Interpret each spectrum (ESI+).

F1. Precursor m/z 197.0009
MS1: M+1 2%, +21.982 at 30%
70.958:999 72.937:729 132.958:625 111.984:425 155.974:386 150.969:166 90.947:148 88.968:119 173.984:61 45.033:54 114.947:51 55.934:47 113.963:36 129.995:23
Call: Likely inorganic or metal-containing ion. Estimated probability 0.80. tR 11.4 min. Collision energy 35.

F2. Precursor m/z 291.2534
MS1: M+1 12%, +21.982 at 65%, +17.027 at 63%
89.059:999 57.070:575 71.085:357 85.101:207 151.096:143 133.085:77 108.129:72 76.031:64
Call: [M+H]+ of C16H34O4; probably 2-[2-(2-decoxyethoxy)ethoxy]ethanol, CCCCCCCCCCOCCOCCOCCO or a near isomer. Class: Organooxygen compounds. Estimated probability 0.73. tR 11.4 min. Collision energy 35.
Ranked candidates for C16H34O4 [M+H]+: 73% 2-[2-(2-decoxyethoxy)ethoxy]ethanol, CCCCCCCCCCOCCOCCOCCO | 27% something else
Peak assignments: 151.096: C6H15O4+ loss of C10H20 | 85.101: C6H13+ | 71.085: C5H11+ | 57.070: C4H9+

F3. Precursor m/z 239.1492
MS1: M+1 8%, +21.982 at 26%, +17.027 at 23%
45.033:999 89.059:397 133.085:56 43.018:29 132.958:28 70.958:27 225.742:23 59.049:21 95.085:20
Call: [M+H]+ of C10H22O6; probably pentaethylene glycol, OCCOCCOCCOCCOCCO or a near isomer. Class: Organooxygen compounds. Estimated probability 0.80. tR 11.4 min. Collision energy 35.
Ranked candidates for C10H22O6 [M+H]+: 49% pentaethylene glycol, OCCOCCOCCOCCOCCO | 51% something else
Peak assignments: 133.085: C6H13O3+ loss of C4H10O3 | 89.059: C4H9O2+ loss of C6H14O4 | 45.033: C2H5O+ loss of C8H18O5

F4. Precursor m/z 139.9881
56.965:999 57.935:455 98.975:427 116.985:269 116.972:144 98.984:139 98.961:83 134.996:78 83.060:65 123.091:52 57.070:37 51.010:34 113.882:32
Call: Likely inorganic or metal-containing ion. Estimated probability 0.80. The spectrum may be mixed. tR 11.4 min. Collision energy 35.

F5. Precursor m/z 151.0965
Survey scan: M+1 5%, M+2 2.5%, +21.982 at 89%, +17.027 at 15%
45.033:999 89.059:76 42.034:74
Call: [M+H]+ of C6H14O4, probably Triethylene glycol, OCCOCCOCCO. Class: Organooxygen compounds. Estimated probability 0.77. tR 11.4 min. Collision energy 35.
Ranked candidates for C6H14O4 [M+H]+: 77% Triethylene glycol, OCCOCCOCCO | 23% something else
Peak assignments: 89.059: C4H9O2+ (*CCOCCO) | 45.033: C2H5O+ loss of C4H10O3

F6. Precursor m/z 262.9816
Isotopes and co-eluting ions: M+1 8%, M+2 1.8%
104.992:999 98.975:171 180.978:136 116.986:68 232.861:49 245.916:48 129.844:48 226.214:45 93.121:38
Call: Likely inorganic or metal-containing ion. A better scan would help confirm this. Estimated probability 0.78. tR 11.4 min. Collision energy 35.

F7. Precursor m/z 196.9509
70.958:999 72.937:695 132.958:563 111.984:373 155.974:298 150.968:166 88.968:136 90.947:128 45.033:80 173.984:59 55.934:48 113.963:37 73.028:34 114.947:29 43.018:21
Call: Likely inorganic or metal-containing ion. Estimated probability 0.80. The spectrum may be mixed. tR 11.4 min. Collision energy 35.

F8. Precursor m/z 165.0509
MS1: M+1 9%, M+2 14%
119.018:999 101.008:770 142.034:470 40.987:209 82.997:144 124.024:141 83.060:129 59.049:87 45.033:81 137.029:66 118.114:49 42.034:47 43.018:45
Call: Likely magnesium adduct ion: MgC6H9N2O2+. Estimated probability 0.65. tR 11.4 min. Collision energy 35.

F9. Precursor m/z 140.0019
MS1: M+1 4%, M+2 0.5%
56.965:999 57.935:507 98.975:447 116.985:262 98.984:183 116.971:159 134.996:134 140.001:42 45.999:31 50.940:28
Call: Likely inorganic or metal-containing ion. Estimated probability 0.80. tR 11.4 min. Collision energy 35.

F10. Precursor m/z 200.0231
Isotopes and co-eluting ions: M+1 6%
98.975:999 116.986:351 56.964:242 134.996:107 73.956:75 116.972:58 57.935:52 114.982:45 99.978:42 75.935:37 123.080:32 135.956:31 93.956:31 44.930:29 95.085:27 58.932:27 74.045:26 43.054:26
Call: Likely inorganic or metal-containing ion. Estimated probability 0.80. tR 11.4 min. Collision energy 35.

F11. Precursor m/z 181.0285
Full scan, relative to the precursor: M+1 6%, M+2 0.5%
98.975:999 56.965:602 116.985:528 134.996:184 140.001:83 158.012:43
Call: Likely inorganic or metal-containing ion. Estimated probability 0.80. tR 11.4 min. Collision energy 35.

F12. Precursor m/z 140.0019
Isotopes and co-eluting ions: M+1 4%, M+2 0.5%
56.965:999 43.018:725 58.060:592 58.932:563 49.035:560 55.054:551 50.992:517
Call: Likely inorganic or metal-containing ion. A better scan would help confirm this. Estimated probability 0.78. tR 11.4 min. Collision energy 35.

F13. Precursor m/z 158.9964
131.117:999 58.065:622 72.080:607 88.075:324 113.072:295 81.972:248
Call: Unknown. The spectrum may be mixed. tR 11.4 min. Collision energy 35.

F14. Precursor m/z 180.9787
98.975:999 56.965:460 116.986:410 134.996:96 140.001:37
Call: Likely inorganic or metal-containing ion. Estimated probability 0.80. The spectrum may be mixed. tR 11.4 min. Collision energy 35.

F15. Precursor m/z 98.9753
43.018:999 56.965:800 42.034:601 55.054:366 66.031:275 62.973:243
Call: Precursor loses C2H2O to 56.965. tR 11.4 min. Collision energy 35.

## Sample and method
Sample origin: Homo sapiens
Instrument: Thermo Orbitrap Fusion Lumos Tribrid
Method: HILIC positive
Clinical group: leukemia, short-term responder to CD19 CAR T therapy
Material: bone marrow serum
Time: day 28 after CAR T infusion
Treatment: CD19 CAR T cell therapy
This injection: outcome: Short term responders
Project: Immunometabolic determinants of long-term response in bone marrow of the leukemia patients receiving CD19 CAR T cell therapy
